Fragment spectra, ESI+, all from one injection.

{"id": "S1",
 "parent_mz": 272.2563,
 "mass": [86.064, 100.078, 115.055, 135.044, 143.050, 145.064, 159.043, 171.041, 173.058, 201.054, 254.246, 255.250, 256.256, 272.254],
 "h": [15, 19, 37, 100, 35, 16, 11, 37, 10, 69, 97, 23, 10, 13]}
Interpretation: The ion is C16H34NO2+. Eluted at 6.1 min.

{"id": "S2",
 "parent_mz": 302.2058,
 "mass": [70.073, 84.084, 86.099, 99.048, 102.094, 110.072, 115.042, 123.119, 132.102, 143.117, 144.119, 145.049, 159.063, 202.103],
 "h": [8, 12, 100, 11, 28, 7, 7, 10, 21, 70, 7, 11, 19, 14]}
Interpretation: Ion formula probably C14H28N3O4+. This scan alone may not settle the call. Much of the strong signal is not assigned to this ion. Eluted at 3.7 min.

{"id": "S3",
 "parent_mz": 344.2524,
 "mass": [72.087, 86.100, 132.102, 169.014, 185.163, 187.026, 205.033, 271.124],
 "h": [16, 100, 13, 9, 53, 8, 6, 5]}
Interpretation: C17H34N3O4+; most likely C17H33N3O4 as [M+H]+. No structure assigned. Much of the strong signal is not assigned to this ion. Eluted at 3.9 min.

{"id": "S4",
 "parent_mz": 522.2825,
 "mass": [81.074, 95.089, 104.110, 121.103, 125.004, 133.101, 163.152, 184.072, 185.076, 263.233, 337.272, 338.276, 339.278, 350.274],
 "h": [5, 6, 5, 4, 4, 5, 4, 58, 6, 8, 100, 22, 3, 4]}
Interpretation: Tentatively the lipid LPS 18:2 (C24H44NO9P, [M+H]+). (p = 0.56). Eluted at 6.7 min.
Peaks: 133.101 = C10H13+; 184.072 = C5H15NO4P+; 337.272 = C21H37O3+

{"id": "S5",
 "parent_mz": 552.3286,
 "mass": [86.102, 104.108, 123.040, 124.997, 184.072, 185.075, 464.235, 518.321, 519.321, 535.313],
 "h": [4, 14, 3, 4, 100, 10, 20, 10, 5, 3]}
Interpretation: Tentatively the lipid LPC 18:2;O2 (C26H50NO9P, [M+H]+). (p = 0.88). Eluted at 6.0 min.
Peaks: 104.108 = C5H14NO+; 184.072 = C5H15NO4P+

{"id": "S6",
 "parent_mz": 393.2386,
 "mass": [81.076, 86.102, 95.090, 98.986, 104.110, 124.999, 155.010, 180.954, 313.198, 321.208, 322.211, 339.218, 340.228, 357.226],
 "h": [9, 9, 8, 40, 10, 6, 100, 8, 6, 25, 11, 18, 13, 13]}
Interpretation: Ion formula probably C19H38O6P+. (p = 0.67). Eluted at 7.5 min.
Peaks: 98.986 = H4O4P+; 124.999 = C2H6O4P+; 155.010 = C3H8O5P+
Structure candidates for C19H37O6P [M+H]+, most likely first: 48% CPA(16:0/0:0), CCCCCCCCCCCCCCCC(=O)OCC1COP(=O)(O)O1; 52% none of these

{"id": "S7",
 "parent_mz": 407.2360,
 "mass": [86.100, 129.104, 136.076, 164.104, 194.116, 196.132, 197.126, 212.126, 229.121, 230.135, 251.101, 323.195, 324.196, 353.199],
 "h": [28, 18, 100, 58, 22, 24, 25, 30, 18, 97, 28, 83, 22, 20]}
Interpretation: By mass alone: 129.104 C6H13N2O+. Eluted at 3.5 min.

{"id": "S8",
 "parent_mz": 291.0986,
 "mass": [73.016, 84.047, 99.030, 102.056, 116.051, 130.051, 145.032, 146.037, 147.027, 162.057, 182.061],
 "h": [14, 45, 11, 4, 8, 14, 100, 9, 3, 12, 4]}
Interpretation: [M+H]+ of C11H18N2O5S; best candidate, uncertain: CC=CSCC(NC(=O)CCC(N)C(=O)O)C(=O)O. Likely class: Carboxylic acids and derivatives. (p = 0.64). Eluted at 1.7 min.
Peaks: 102.056 = C4H8NO2+; 130.051 = C5H8NO3+; 145.032 = C6H9O2S+; 162.057 = C6H12NO2S+
Structure candidates for C11H18N2O5S [M+H]+, most likely first: 64% CC=CSCC(NC(=O)CCC(N)C(=O)O)C(=O)O; 36% none of these

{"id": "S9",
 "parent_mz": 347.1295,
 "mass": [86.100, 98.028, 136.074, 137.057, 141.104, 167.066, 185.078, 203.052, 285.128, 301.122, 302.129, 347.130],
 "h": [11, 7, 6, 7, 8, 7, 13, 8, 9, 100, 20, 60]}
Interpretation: Precursor loses C6H10O5 to 185.078. By mass alone: 141.104 C7H13N2O+. Eluted at 3.1 min.

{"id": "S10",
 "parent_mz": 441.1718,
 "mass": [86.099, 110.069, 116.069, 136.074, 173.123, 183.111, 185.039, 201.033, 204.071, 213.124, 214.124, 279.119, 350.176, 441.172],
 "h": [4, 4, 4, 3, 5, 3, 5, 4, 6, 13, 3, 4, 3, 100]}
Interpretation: Ion formula probably C19H30NaO10+. This ion alone may not settle the call. (p = 0.89). Eluted at 3.4 min.
Peaks: 213.124 = C13H18NaO+; 279.119 = C13H20NaO5+; 441.172 = C19H30NaO10+ precursor

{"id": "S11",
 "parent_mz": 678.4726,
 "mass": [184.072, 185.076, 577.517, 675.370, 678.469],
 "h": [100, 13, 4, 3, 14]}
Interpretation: C35H69NO9P+; most likely C35H68NO9P as [M+H]+. No structure assigned. Likely class: Glycerophospholipids. (p = 0.79). Eluted at 8.8 min.
Peaks: 184.072 = C5H15NO4P+; 678.469 = C35H69NO9P+ precursor

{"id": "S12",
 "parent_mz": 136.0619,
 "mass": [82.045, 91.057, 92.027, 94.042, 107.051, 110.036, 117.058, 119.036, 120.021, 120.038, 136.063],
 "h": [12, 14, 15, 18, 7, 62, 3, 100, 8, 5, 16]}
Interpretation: The ion is C5H6N5+. This scan alone may not settle the call. Much of the strong signal is not assigned to this ion. Eluted at 0.4 min.

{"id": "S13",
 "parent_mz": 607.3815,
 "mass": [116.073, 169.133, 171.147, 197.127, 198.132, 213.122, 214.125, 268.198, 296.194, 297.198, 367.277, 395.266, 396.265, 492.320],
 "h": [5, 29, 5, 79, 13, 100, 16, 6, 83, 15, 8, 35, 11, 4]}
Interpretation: Tentatively CC(C)C(NC(=O)C1CCCN1)C(=O)NC(C(=O)NC(C(=O)N1CCCC1C(=O)N1CCCC1C(=O)O)C(C)C)C(C)C or a related isomer (C30H50N6O7, [M+H]+). Likely class: Polypeptides. (p = 0.64). Eluted at 3.8 min.
Peaks: 169.133 = C9H17N2O+; 268.198 = C9H26N5O4+; 492.320 = C25H42N5O5+
Structure candidates for C30H50N6O7 [M+H]+, most likely first: 64% CC(C)C(NC(=O)C1CCCN1)C(=O)NC(C(=O)NC(C(=O)N1CCCC1C(=O)N1CCCC1C(=O)O)C(C)C)C(C)C; 4% CC(C)C(N)C(=O)N1CCCC1C(=O)NC(C(=O)NC(C(=O)N1CCCC1C(=O)N1CCCC1C(=O)O)C(C)C)C(C)C (in silico); 32% none of these

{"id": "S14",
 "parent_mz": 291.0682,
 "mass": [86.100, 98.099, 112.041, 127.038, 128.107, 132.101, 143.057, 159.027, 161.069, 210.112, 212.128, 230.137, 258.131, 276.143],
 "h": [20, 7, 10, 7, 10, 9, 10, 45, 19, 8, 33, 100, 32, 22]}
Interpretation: The ion is C10H12N4NaO5+. Much of the strong signal is not assigned to this ion. Eluted at 0.5 min.

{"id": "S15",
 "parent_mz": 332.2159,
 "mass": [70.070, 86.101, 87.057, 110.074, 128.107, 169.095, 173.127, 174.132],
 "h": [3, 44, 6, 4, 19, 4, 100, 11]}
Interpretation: Tentatively Ser-Ile-Leu, CCC(C)C(NC(=O)C(N)CO)C(=O)NC(CC(C)C)C(=O)O or a related isomer (C15H29N3O5, [M+H]+). (p = 0.51). Eluted at 3.7 min.
Peaks: 87.057 = C3H7N2O+; 128.107 = C7H14NO+; 173.127 = C8H17N2O2+
Structure candidates for C15H29N3O5 [M+H]+, most likely first: 16% Ser-Ile-Ile, CCC(C)C(NC(=O)C(NC(=O)C(N)CO)C(C)CC)C(=O)O; 10% Ser-Ile-Leu, CCC(C)C(NC(=O)C(N)CO)C(=O)NC(CC(C)C)C(=O)O; 4% Ser-Leu-Leu, CC(C)CC(NC(=O)C(CC(C)C)NC(=O)C(N)CO)C(=O)O; 4% Ser-Leu-Ile, CCC(C)C(NC(=O)C(CC(C)C)NC(=O)C(N)CO)C(=O)O; 66% none of these

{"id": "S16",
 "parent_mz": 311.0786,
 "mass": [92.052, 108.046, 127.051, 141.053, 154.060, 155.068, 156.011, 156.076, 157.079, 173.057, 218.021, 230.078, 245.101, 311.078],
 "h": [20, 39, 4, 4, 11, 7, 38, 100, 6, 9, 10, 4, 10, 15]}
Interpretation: [M+H]+ of C12H14N4O4S, probably Sulfadimethoxine, COc1cc(NS(=O)(=O)c2ccc(N)cc2)nc(OC)n1. (p = 0.79). Eluted at 4.6 min.
Peaks: 92.052 = C3H10NS+; 127.051 = C5H7N2O2+; 154.060 = C6H8N3O2+ (piece *Nc1cc(OC)nc(OC)n1); 156.011 = C6H6NO2S+ (piece *S(=O)(=O)c1ccc(N)cc1); 156.076 = C6H10N3O2+ (piece *Nc1cc(OC)nc(OC)n1); 173.057 = C6H9N2O4+; 245.101 = C12H13N4O2+ (H2O2S lost); 311.078 = C12H15N4O4S+ precursor
Structure candidates for C12H14N4O4S [M+H]+, most likely first: 79% Sulfadimethoxine, COc1cc(NS(=O)(=O)c2ccc(N)cc2)nc(OC)n1; 9% sulphamoprine, COc1cc(OC)nc(NS(=O)(=O)c2ccc(N)cc2)n1; 5% Sulfadoxine, COc1ncnc(NS(=O)(=O)c2ccc(N)cc2)c1OC; 7% none of these

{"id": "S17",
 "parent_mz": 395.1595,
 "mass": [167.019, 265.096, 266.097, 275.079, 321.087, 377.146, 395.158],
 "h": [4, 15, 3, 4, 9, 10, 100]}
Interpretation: Ion formula probably C22H23N2O5+. (p = 0.71). Eluted at 4.8 min.
Peaks: 265.096 = C16H13N2O2+; 321.087 = C18H13N2O4+ (C4H10O lost); 377.146 = C22H21N2O4+ (H2O lost); 395.158 = C22H23N2O5+ precursor

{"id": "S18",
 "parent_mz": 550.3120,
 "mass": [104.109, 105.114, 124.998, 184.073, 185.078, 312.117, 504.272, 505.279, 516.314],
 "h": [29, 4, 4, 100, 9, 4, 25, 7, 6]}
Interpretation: C26H49NO9P+; most likely C26H48NO9P as [M+H]+. No structure assigned. Likely class: Glycerophospholipids. (p = 0.85). Eluted at 5.8 min.
Peaks: 124.998 = C2H6O4P+; 184.073 = C5H15NO4P+; 504.272 = C24H43NO8P+ (C2H6O lost)

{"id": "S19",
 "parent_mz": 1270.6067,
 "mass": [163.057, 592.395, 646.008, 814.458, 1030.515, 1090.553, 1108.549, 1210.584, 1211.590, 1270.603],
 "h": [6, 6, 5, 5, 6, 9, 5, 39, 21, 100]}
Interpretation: C58H96NO29+; most likely C58H95NO29 as [M+H]+. No structure assigned. Likely class: Steroids and steroid derivatives. (p = 0.83). Eluted at 4.2 min.
Peaks: 1108.549 = C52H86NO24+; 1210.584 = C56H92NO27+ (C2H4O2 lost); 1270.603 = C58H96NO29+ precursor
Structure candidates for C58H95NO29 [M+H]+, most likely first: 47% Esculeoside A, CC(=O)OC1CC(COC2OC(CO)C(O)C(O)C2O)CNC12OC1CC3C4CCC5CC(OC6OC(CO)C(OC7OC(CO)C(O)C(OC8OCC(O)C(O)C8O)C7OC7OC(CO)C(O)C(O)C7O)C(O)C6O)CCC5(C)C4CCC3(C)C1C2C; 9% CC(=O)OC1C(OC2OC(CO)C(O)C(O)C2O)C(C)CNC12OC1CC3C4CCC5CC(OC6OC(CO)C(OC7OC(CO)C(O)C(OC8OCC(O)C(O)C8O)C7OC7OC(CO)C(O)C(O)C7O)C(O)C6O)CCC5(C)C4CCC3(C)C1C2C; 9% CC(=O)OC1CC(COC2OC(CO)C(O)C(O)C2O)CNC12OC1CC3C4CCC5CC(OC6OC(CO)C(OC7OC(CO)C(OC8OCC(O)C(O)C8O)C(O)C7OC7OC(CO)C(O)C(O)C7O)C(O)C6O)CCC5(C)C4CCC3(C)C1C2C; 6% CC(=O)OC1CC(COC2OC(CO)C(O)C(O)C2O)CNC12OC1CC3C4CCC5CC(OC6OC(CO)C(OC7OC(CO)C(O)C(O)C7OC7OC(CO)C(O)C(OC8OCC(O)C(O)C8O)C7O)C(O)C6O)CCC5(C)C4CCC3(C)C1C2C; 29% none of these

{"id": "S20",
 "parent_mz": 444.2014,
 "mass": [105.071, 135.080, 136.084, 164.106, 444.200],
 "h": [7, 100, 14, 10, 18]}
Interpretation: Unassigned. Eluted at 4.0 min.

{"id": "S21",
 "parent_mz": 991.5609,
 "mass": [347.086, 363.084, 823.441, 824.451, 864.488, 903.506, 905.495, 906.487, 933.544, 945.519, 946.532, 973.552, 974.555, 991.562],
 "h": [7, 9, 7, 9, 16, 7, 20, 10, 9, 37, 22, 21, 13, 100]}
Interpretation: Precursor loses H2O to 973.552, C2H6O to 945.519. Eluted at 8.6 min.

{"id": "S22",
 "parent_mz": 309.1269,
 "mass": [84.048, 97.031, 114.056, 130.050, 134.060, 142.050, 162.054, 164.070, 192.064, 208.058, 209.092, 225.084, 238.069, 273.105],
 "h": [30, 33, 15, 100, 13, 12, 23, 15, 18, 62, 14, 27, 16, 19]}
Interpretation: [M+H]+ of C11H20N2O8; best candidate, uncertain: NC(=O)CCC(NCC(=O)C(O)C(O)C(O)CO)C(=O)O. Likely class: Carboxylic acids and derivatives. (p = 0.54). Eluted at 0.3 min.
Peaks: 114.056 = C5H8NO2+; 130.050 = C5H8NO3+; 134.060 = C8H8NO+; 142.050 = C6H8NO3+; 162.054 = C9H8NO2+; 164.070 = C9H10NO2+; 192.064 = C10H10NO3+; 209.092 = C10H13N2O3+; 273.105 = C11H17N2O6+ (2 H2O lost)
Structure candidates for C11H20N2O8 [M+H]+, most likely first: 54% NC(=O)CCC(NCC(=O)C(O)C(O)C(O)CO)C(=O)O; 46% none of these

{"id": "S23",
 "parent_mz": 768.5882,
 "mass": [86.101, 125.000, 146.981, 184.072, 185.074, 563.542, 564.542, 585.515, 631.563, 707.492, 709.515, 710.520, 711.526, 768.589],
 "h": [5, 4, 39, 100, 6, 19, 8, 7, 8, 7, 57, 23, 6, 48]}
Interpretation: Ion formula probably C44H83NO7P+. This ion alone may not settle the call. (p = 0.74). Eluted at 7.8 min.
Peaks: 125.000 = C2H6O4P+; 184.072 = C5H15NO4P+; 563.542 = C37H71O3+; 709.515 = C41H74O7P+ (C3H9N lost); 768.589 = C44H83NO7P+ precursor

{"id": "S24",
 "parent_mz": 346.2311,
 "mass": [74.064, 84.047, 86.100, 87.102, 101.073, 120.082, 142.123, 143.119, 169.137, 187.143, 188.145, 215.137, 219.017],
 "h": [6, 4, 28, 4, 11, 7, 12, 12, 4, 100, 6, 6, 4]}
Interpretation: Tentatively Thr-Leu-Ile, CCC(C)C(NC(=O)C(CC(C)C)NC(=O)C(N)C(C)O)C(=O)O or a related isomer (C16H31N3O5, [M+H]+). (p = 0.51). Eluted at 3.7 min.
Peaks: 120.082 = C8H10N+; 142.123 = C8H16NO+; 143.119 = C7H15N2O+; 187.143 = C9H19N2O2+; 215.137 = C10H19N2O3+
Structure candidates for C16H31N3O5 [M+H]+, most likely first: 10% Thr-Ile-Leu, CCC(C)C(NC(=O)C(N)C(C)O)C(=O)NC(CC(C)C)C(=O)O; 8% Thr-Ile-Ile, CCC(C)C(NC(=O)C(NC(=O)C(N)C(C)O)C(C)CC)C(=O)O; 5% Thr-Leu-Ile, CCC(C)C(NC(=O)C(CC(C)C)NC(=O)C(N)C(C)O)C(=O)O; 4% Thr-Leu-Leu, CC(C)CC(NC(=O)C(CC(C)C)NC(=O)C(N)C(C)O)C(=O)O; 73% none of these

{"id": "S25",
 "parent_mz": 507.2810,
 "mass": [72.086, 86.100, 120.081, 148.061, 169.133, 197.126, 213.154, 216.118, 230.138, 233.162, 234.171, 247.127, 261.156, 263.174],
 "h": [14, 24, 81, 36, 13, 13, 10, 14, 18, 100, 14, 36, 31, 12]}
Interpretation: C25H39N4O7+; most likely C25H38N4O7 as [M+H]+. No structure assigned. Likely class: Polypeptides. This scan alone may not settle the call. (p = 0.88). Eluted at 3.9 min.
Peaks: 120.081 = C8H10N+; 148.061 = C5H10NO4+; 169.133 = C9H17N2O+; 230.138 = C11H20NO4+; 234.171 = C11H24NO4+; 247.127 = C10H19N2O5+; 261.156 = C10H21N4O4+
Structure candidates for C25H38N4O7 [M+H]+, most likely first: 14% CC(C)CC(NC(=O)C(NC(=O)C(N)Cc1ccccc1)C(C)C)C(=O)NC(CCC(=O)O)C(=O)O (in silico); 3% CCC(C)C(NC(=O)C(NC(=O)C(N)Cc1ccccc1)C(C)C)C(=O)NC(CCC(=O)O)C(=O)O (in silico); 83% none of these

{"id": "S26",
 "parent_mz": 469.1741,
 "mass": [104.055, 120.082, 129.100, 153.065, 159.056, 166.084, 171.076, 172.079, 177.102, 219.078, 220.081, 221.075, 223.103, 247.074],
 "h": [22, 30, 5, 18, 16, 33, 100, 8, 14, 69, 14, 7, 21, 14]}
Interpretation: Ion formula probably C21H29N2O10+. This scan alone may not settle the call. (p = 0.72). Eluted at 3.8 min.
Peaks: 120.082 = C8H10N+; 153.065 = C7H9N2O2+; 159.056 = C9H7N2O+; 171.076 = C7H11N2O3+; 177.102 = C10H13N2O+; 221.075 = C7H13N2O6+

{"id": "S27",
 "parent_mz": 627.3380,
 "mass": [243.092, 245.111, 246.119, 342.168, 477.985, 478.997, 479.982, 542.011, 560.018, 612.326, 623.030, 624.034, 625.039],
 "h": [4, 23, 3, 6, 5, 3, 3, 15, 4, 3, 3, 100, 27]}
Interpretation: C30H52NaO12+; most likely C30H52O12 as [M+Na]+. No structure assigned. Much of the strong signal is not assigned to this ion. Eluted at 4.1 min.

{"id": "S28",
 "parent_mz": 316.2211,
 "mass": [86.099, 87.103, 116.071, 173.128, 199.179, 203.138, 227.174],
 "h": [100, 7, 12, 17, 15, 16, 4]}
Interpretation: C15H30N3O4+; most likely C15H29N3O4 as [M+H]+. No structure assigned. Much of the strong signal is not assigned to this ion. Eluted at 3.0 min.

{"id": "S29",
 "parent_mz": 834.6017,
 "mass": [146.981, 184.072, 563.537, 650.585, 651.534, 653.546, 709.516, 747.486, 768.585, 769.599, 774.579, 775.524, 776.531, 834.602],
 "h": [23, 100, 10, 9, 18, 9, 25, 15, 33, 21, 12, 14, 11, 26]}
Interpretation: Probably PC 40:6, C48H84NO8P, as [M+H]+. (p = 0.77). Eluted at 8.8 min.
Peaks: 184.072 = C5H15NO4P+; 709.516 = C41H74O7P+; 774.579 = C46H81NO6P+ (C2H4O2 lost); 775.524 = C45H76O8P+ (C3H9N lost); 776.531 = C44H75NO8P+ (C4H10 lost); 834.602 = C48H85NO8P+ precursor

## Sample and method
Source given for the study: food metagenome
Mass spectrometer: maXis
Method: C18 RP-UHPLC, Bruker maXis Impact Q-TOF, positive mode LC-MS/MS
Extract: ethanol
Material: food and beverage
Data set: Global Foodomics dataset 3500
Keywords: food
Accession: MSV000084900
